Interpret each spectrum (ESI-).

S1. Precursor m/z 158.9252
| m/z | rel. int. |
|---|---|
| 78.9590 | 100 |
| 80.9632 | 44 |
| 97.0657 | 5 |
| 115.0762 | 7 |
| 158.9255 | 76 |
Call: Likely inorganic or metal-containing ion. The spectrum may be mixed. RT 946 s. Energy setting: 40.

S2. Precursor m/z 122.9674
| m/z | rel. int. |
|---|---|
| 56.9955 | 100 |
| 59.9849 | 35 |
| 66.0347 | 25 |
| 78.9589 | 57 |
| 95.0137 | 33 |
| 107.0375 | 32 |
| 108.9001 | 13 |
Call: Not annotated. RT 946 s. Energy setting: 40.

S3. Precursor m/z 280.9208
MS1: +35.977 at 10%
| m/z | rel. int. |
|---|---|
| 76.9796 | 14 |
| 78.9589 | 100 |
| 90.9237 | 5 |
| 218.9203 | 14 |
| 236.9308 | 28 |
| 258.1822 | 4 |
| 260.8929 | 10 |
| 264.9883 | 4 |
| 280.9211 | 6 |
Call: Likely inorganic or metal-containing ion. RT 946 s. Energy setting: 40.

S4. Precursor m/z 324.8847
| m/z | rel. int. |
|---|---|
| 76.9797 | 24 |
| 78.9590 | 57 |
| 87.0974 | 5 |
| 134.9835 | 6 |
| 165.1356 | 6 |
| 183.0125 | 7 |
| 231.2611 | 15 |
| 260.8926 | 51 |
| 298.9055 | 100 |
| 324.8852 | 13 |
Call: Likely inorganic or metal-containing ion. RT 946 s. Energy setting: 40.

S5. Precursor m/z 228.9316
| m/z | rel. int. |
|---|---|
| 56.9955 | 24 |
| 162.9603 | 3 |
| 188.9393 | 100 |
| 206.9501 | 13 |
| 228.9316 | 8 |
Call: Likely inorganic or metal-containing ion. RT 946 s. Energy setting: 40.

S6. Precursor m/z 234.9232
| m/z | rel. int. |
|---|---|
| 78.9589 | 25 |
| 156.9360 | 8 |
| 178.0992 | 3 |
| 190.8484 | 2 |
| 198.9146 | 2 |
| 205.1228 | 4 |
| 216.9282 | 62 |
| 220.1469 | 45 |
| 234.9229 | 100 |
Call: Likely inorganic or metal-containing ion. The spectrum may be mixed. RT 947 s. Energy setting: 40.

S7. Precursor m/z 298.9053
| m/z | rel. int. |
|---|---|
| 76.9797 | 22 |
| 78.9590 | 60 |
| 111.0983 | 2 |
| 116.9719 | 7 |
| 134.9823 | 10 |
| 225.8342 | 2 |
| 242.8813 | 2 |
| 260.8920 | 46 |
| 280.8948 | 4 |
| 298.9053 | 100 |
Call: Likely inorganic or metal-containing ion. RT 947 s. Energy setting: 40.

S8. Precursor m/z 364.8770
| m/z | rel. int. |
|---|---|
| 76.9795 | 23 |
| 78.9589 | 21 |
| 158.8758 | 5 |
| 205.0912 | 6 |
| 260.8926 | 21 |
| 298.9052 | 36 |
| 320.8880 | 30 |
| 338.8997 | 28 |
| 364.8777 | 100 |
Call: Likely inorganic or metal-containing ion. RT 947 s. Energy setting: 40.

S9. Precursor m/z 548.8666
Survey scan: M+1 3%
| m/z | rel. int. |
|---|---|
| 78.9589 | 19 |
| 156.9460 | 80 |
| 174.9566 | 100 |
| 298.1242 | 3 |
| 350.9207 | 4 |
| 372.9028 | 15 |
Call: Likely inorganic or metal-containing ion. RT 948 s. Energy setting: 40.

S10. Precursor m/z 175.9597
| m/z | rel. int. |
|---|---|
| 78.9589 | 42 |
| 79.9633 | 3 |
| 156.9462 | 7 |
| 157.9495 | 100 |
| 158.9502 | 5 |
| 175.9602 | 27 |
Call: Tentative composition CH5O6P2-. What was isolated is the M+1 isotope of that ion. RT 948 s. Energy setting: 40.

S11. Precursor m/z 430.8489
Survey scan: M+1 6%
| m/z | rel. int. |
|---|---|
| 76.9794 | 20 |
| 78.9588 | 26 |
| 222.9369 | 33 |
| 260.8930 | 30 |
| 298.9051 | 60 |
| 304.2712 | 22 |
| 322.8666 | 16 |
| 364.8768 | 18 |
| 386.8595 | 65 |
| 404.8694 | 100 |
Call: Likely inorganic or metal-containing ion. RT 948 s. Energy setting: 40.

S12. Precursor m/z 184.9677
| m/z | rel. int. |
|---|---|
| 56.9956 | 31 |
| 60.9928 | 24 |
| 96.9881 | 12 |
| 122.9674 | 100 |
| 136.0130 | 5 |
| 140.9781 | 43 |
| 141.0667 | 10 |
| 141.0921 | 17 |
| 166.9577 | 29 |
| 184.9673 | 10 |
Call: Losses from the precursor: CO2 to 140.9781. The spectrum may be mixed. RT 948 s. Energy setting: 40.

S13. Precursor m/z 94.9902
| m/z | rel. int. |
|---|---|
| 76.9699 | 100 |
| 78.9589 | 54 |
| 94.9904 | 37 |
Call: Tentative composition CH4O3P-. The spectrum may be mixed. RT 948 s. Energy setting: 40.

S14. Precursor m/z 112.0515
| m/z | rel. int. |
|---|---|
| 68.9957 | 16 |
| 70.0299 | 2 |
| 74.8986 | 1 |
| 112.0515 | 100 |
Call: Tentative composition C4H6N3O-. RT 949 s. Energy setting: 40.

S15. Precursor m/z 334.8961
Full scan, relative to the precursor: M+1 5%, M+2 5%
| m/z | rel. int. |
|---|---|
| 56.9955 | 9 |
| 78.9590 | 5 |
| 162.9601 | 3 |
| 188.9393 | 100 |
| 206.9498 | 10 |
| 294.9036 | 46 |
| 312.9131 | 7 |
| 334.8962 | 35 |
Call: Likely inorganic or metal-containing ion. RT 949 s. Energy setting: 40.

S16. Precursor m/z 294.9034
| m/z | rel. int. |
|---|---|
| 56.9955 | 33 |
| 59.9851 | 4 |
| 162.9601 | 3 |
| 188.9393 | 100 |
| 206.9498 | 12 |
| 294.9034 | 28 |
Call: Likely inorganic or metal-containing ion. RT 949 s. Energy setting: 40.

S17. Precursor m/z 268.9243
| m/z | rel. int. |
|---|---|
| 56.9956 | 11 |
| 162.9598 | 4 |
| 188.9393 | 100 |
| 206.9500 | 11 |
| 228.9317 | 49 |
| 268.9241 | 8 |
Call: Likely inorganic or metal-containing ion. RT 949 s. Energy setting: 40.

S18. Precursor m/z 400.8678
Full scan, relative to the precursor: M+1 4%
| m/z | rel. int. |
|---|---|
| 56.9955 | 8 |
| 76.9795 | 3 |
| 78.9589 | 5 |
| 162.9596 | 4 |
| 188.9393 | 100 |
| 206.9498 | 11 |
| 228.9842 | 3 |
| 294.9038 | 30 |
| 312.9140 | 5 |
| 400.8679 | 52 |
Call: Likely inorganic or metal-containing ion. RT 950 s. Energy setting: 40.

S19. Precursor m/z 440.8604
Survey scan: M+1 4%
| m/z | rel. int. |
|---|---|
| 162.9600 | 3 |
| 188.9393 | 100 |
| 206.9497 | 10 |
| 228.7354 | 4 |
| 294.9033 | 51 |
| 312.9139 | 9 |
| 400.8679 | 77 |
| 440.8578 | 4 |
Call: Likely inorganic or metal-containing ion. RT 952 s. Energy setting: 40.

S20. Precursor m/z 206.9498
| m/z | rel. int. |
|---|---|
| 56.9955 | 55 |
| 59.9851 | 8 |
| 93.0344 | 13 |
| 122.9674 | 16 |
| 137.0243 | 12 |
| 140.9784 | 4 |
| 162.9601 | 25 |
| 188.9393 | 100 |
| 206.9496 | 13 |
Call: Likely inorganic or metal-containing ion. RT 952 s. Energy setting: 40.

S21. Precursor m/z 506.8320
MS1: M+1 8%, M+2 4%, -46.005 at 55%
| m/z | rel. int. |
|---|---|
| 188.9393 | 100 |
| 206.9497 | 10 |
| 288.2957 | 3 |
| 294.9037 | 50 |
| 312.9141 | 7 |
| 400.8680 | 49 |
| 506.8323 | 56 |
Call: Likely inorganic or metal-containing ion. RT 953 s. Energy setting: 40.

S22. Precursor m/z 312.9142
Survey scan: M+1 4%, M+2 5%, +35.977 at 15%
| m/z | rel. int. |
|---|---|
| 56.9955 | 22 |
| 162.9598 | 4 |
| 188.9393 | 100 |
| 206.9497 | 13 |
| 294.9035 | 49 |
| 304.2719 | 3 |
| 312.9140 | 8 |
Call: Likely inorganic or metal-containing ion. RT 953 s. Energy setting: 40.

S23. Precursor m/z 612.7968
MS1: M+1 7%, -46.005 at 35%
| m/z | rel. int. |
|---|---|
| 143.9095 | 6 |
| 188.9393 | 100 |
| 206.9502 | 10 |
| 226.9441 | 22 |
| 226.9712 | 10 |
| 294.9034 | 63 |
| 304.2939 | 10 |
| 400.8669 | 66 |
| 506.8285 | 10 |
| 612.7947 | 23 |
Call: Likely inorganic or metal-containing ion. RT 953 s. Energy setting: 40.

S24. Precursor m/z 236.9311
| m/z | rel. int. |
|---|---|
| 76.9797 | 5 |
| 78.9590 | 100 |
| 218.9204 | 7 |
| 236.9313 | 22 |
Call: Likely inorganic or metal-containing ion. RT 954 s. Energy setting: 40.

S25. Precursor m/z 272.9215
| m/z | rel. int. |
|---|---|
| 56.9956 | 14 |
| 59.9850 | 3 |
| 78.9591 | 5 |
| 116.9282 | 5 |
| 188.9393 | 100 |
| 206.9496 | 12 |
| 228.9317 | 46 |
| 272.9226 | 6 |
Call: Likely inorganic or metal-containing ion. RT 954 s. Energy setting: 40.

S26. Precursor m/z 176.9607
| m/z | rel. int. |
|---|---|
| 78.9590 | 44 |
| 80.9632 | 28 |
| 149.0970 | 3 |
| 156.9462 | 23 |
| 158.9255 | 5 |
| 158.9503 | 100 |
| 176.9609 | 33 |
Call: Likely inorganic or metal-containing ion. RT 956 s. Energy setting: 40.

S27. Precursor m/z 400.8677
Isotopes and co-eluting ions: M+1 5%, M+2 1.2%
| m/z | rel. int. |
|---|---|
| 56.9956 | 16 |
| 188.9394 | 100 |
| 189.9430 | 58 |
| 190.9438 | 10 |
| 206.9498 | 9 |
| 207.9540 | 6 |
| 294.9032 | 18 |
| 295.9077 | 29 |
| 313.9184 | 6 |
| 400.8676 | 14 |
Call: Likely inorganic or metal-containing ion. RT 958 s. Energy setting: 40.

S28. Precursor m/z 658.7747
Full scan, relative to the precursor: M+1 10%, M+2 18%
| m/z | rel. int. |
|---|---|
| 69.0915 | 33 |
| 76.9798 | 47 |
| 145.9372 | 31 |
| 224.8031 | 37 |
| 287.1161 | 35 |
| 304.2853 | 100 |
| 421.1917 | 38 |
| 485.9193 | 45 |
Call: Likely inorganic or metal-containing ion. A better scan would help confirm this. RT 958 s. Energy setting: 40.

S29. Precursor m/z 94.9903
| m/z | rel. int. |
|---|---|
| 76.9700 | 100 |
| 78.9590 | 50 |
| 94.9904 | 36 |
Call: Tentative composition CH4O3P-. The spectrum may be mixed. RT 959 s. Energy setting: 40.

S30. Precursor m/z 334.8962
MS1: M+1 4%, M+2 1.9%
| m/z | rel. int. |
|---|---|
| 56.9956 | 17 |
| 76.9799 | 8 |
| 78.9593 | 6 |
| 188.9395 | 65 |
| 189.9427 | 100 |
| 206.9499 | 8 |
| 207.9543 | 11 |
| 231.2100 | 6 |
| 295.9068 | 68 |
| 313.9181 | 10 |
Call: Likely inorganic or metal-containing ion. RT 959 s. Energy setting: 40.

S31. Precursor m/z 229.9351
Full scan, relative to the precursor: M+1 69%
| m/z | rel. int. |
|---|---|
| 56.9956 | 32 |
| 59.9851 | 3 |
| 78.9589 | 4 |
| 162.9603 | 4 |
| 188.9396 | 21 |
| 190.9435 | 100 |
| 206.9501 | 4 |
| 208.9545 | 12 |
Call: Likely inorganic or metal-containing ion. RT 959 s. Energy setting: 40.

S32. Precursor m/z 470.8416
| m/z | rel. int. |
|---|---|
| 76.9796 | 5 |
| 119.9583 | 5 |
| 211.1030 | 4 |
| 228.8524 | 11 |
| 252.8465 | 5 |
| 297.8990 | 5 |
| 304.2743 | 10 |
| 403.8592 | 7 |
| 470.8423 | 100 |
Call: Likely inorganic or metal-containing ion. RT 961 s. Energy setting: 40.

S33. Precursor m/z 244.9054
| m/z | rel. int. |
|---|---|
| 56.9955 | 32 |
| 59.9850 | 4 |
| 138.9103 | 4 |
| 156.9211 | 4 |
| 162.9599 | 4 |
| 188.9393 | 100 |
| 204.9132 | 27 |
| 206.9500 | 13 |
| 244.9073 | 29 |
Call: Likely inorganic or metal-containing ion. RT 961 s. Energy setting: 40.

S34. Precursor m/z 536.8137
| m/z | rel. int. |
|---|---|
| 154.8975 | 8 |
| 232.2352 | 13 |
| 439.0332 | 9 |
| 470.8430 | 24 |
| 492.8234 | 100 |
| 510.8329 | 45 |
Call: Likely inorganic or metal-containing ion. RT 962 s. Energy setting: 40.

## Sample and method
Instrument: Thermo Q Exactive HF-X Orbitrap
Run type: pooled QC
Method: data-dependent MS/MS, negative mode
Run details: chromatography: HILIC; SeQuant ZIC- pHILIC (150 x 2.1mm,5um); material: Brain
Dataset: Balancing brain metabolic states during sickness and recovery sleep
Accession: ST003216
